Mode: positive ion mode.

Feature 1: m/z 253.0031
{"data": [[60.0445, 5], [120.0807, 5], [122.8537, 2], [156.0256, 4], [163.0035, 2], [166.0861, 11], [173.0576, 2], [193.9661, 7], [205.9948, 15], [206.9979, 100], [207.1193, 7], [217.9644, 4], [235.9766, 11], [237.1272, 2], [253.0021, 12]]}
Neutral losses: NH3 to 235.9766, CH2O2 to 206.9979. No formula scored well. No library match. It comes off at 8.1 min.

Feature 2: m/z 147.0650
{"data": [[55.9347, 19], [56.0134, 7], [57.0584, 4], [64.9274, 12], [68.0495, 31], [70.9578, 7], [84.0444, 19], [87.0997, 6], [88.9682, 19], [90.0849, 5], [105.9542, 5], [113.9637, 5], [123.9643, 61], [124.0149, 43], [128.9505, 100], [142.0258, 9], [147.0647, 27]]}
Tentative composition C6H11O4+. Some main peaks are unassigned, so the spectrum may be mixed. It comes off at 8.2 min.

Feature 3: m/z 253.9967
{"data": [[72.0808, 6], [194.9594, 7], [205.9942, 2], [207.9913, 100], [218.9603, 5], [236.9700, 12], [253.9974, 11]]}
Neutral losses: NH3 to 236.9700, CH2O2 to 207.9913. Ranked ion formulas (unconfirmed): C8H10KNO4P+ (56% of fragment height); C3H10N3NaO5PS+ (76% of fragment height). The first would be C8H10NO4P as [M+K]+. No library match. It comes off at 8.1 min.

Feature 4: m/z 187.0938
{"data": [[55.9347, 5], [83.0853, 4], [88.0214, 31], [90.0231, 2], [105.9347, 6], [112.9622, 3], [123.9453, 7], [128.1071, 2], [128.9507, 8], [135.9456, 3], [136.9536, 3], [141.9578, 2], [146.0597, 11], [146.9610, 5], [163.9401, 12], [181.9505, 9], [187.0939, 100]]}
No formula scored well. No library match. It comes off at 8.0 min.

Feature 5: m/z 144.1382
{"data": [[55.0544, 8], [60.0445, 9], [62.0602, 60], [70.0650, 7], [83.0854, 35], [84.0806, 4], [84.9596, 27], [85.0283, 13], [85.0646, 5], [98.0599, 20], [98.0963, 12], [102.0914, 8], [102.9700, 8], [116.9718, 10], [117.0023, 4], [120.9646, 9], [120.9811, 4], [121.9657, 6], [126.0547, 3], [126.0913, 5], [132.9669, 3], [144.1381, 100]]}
[M+H]+ of C8H17NO; best candidate, uncertain: 2-(cyclohexylamino)ethanol, OCCNC1CCCCC1. It comes off at 8.0 min.
Fragment ions: 144.1381 C8H18NO+ precursor; 102.0914 C5H12NO+; 98.0963 C6H12N+; 85.0646 C5H9O+; 84.0806 C5H10N+; 83.0854 C6H11+; 70.0650 C4H8N+; 62.0602 C2H8NO+; 60.0445 C2H6NO+; 55.0544 C4H7+
Structure candidates for C8H17NO [M+H]+, most likely first: 0.52 2-(cyclohexylamino)ethanol, OCCNC1CCCCC1; 0.48 none of these

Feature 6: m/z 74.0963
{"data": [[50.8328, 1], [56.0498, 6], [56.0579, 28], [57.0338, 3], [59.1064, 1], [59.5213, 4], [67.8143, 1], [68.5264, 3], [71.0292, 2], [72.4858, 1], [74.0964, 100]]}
Tentative composition C4H12N+. It comes off at 8.1 min.

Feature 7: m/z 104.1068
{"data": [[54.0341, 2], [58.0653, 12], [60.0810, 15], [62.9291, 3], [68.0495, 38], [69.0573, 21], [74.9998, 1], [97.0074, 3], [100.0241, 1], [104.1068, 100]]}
Composition C5H14NO+; not identified further. It comes off at 8.1 min.

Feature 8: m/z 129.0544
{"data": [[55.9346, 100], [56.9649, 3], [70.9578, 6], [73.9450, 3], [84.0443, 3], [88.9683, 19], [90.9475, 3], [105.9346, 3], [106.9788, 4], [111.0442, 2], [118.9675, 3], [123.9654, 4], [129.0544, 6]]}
Tentative composition C6H9O3+. Some main peaks are unassigned, so the spectrum may be mixed. It comes off at 8.1 min.

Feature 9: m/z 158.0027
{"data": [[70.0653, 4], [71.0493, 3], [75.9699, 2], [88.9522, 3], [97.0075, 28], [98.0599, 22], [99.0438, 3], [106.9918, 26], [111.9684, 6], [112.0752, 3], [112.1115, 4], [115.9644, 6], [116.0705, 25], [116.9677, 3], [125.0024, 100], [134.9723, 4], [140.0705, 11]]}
No formula scored well. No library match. It comes off at 8.1 min.

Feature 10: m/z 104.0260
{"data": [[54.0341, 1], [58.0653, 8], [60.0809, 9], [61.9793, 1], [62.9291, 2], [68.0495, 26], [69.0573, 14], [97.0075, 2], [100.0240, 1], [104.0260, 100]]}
Neutral losses: HCl to 68.0495. Low-mass fragments fit 68.0495 C4H6N+. No formula scored well. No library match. It comes off at 8.1 min.

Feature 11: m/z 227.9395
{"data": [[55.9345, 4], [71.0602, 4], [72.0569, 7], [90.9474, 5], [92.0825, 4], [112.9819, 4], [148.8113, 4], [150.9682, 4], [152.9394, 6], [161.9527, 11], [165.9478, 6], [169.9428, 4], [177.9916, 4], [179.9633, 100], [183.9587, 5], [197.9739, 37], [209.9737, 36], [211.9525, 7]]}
Reads as inorganic or metal-containing ion. It comes off at 8.1 min.

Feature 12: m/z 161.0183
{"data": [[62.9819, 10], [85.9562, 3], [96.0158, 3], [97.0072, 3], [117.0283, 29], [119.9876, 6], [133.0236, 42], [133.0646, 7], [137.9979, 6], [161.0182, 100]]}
Neutral losses: CO to 133.0236, CO2 to 117.0283. No formula scored well. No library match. It comes off at 8.1 min.

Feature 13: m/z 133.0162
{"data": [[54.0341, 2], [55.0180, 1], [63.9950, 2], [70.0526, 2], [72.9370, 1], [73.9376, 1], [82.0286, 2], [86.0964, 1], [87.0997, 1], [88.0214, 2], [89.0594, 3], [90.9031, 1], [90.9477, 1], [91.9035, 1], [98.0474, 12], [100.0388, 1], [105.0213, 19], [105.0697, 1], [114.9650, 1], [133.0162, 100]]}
Tentative composition C4H6ClN2O+. It comes off at 8.1 min.
Fragment ions: 133.0162 C4H6ClN2O+ precursor; 105.0213 C3H6ClN2+; 82.0286 C4H4NO+; 63.9950 CH3ClN+; 55.0180 C3H3O+; 54.0341 C3H4N+
Structure candidates for C4H5ClN2O [M+H]+, most likely first: 0.18 2-chloro-5-methyl-4H-pyrazol-3-one, CC1=NN(Cl)C(=O)C1; 0.15 1-chloro-5-iminopyrrolidin-2-one, N=C1CCC(=O)N1Cl; 0.67 none of these

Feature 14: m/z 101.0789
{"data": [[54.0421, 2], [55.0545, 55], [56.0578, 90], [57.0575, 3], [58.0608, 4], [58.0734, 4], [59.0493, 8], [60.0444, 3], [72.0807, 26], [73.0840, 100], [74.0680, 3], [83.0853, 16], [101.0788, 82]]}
Composition C5H10NO+; not identified further. What was isolated is the M+1 isotope of that ion. It comes off at 8.2 min.

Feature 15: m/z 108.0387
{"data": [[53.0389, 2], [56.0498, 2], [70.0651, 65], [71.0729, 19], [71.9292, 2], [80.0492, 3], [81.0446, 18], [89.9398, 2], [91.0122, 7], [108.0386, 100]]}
Neutral losses: NH3 to 91.0122. No formula scored well. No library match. It comes off at 8.0 min.

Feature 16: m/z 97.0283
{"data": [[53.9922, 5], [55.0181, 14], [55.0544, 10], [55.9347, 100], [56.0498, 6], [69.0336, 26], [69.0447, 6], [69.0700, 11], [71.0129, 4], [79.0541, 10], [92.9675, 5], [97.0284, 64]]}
Tentative composition C5H5O2+. It comes off at 8.0 min.

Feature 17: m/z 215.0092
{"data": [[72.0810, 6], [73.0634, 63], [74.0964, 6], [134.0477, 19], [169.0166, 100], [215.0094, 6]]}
No formula scored well. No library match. It comes off at 8.2 min.

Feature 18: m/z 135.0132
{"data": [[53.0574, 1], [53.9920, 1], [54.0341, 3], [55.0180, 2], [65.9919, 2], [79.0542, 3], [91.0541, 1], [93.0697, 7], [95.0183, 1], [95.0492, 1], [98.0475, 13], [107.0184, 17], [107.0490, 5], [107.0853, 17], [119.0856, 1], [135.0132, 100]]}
Neutral losses: CO to 107.0184. Low-mass fragments fit 55.0180 C3H3O+. No formula scored well. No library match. It comes off at 8.1 min.

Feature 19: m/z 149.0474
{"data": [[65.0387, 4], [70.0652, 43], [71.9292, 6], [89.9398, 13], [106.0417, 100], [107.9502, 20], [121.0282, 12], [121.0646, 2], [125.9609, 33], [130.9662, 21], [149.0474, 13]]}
Neutral losses: HNCO to 106.0417. Low-mass fragments fit 70.0652 C4H8N+. No formula scored well. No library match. It comes off at 8.0 min.

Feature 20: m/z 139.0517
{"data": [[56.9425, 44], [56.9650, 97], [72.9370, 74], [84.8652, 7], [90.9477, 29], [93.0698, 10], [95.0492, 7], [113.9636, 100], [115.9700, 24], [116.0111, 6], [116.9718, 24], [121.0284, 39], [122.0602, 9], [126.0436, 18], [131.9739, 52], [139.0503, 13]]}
Reads as inorganic or metal-containing ion. It comes off at 8.1 min.

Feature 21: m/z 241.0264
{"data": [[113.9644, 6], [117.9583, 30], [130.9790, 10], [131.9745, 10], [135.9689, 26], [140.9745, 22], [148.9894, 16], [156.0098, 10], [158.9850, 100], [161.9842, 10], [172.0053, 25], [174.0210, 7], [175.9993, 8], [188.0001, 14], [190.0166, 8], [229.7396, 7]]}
Reads as inorganic or metal-containing ion. It comes off at 8.2 min.

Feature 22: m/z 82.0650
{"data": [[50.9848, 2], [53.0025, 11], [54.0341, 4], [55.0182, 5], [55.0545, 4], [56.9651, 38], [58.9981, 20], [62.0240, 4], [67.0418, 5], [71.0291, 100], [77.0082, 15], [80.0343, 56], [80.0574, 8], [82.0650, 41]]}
Composition C5H8N+; not identified further. This ion alone may not settle the call. Some main peaks are unassigned, so the spectrum may be mixed. It comes off at 8.2 min.

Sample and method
Organism or sample type: Homo sapiens
Material: serum (reference material SRM 971)
Method: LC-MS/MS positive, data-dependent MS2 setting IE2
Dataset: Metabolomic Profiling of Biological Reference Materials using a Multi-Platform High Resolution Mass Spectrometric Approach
